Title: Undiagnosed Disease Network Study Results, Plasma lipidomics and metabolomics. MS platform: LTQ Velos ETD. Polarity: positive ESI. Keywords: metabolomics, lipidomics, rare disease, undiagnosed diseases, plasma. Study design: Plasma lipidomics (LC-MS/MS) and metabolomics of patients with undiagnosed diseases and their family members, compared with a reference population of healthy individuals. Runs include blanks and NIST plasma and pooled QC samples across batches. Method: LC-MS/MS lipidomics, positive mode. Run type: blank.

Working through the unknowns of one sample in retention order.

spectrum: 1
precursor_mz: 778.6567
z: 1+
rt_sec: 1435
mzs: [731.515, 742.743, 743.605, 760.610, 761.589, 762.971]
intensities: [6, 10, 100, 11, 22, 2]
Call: Ion formula probably C44H91NO7P+. The selected precursor is its M+2 isotope peak.

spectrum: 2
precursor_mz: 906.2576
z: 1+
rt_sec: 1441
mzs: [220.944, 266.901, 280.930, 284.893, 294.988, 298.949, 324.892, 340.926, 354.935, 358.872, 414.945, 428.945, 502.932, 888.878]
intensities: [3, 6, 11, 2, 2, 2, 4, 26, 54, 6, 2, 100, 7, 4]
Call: Reads as siloxane background ion. A better scan would help confirm this. Confidence 0.93.

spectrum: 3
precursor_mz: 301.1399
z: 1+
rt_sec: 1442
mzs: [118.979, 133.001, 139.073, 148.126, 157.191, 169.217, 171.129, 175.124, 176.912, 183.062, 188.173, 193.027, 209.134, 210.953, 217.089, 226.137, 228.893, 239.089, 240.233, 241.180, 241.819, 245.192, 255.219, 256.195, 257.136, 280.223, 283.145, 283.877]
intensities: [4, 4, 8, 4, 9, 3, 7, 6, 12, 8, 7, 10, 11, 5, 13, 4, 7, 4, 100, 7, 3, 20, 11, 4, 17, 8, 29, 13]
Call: Ion formula C16H22NaO4+; adduct and structure open. Another ion of the same compound would help confirm this.

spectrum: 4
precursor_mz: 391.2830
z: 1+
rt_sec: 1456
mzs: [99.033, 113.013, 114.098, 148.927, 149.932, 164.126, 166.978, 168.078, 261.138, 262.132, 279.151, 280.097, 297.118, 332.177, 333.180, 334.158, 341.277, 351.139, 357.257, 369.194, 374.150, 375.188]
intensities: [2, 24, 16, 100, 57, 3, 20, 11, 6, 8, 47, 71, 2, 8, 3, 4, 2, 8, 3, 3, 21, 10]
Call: Ion formula probably C24H39O4+. A better scan would help confirm this. Some main peaks are unassigned, so the spectrum may be mixed.

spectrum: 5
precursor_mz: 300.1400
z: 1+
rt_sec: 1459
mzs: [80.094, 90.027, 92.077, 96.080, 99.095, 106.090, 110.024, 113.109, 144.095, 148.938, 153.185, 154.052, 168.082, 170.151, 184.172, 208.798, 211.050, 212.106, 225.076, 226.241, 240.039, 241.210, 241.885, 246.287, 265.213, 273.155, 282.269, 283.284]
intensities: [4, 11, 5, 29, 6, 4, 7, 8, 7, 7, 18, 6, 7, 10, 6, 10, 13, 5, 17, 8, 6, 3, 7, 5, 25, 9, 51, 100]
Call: By mass alone: 110.024 C5H4NO2+, 96.080 C6H10N+.

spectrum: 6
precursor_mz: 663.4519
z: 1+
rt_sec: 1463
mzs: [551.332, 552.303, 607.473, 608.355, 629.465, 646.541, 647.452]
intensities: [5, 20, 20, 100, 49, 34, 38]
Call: Ion formula probably C42H64O4P+. A better scan would help confirm this. Some main peaks are unassigned, so the spectrum may be mixed.

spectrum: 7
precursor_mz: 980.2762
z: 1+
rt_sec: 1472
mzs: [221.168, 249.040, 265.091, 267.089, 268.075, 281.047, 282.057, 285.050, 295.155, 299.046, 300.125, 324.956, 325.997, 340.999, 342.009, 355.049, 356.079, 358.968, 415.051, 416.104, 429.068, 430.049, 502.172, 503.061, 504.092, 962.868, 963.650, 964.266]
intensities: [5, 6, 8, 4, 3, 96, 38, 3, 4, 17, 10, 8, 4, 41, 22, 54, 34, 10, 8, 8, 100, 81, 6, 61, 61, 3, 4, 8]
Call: Reads as siloxane background ion. A better scan would help confirm this. Confidence 0.93.

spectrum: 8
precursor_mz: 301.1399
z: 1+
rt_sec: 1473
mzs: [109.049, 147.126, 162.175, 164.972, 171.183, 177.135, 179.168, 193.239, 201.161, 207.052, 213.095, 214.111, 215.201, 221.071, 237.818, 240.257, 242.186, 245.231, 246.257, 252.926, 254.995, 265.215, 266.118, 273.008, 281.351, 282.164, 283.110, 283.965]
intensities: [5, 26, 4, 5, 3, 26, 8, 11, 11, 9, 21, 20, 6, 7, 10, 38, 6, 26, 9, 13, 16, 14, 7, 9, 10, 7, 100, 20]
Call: Ion formula C16H22NaO4+; adduct and structure open. Another ion of the same compound would help confirm this.
